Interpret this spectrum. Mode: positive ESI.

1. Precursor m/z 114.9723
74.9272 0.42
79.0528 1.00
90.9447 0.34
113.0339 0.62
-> Reads as inorganic or metal-containing ion. A better scan would help confirm this. Retention 1.4 min.

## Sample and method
Organism: Homo sapiens
Instrument: maXis impact HD
Extract: 90% ethanol-water
Material: stool (fecal swab)
Method: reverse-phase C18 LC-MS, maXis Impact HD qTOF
Project: American Gut Phase 1 - Metabolomics
Tags: human, stool, fecal, metabolome
Accession: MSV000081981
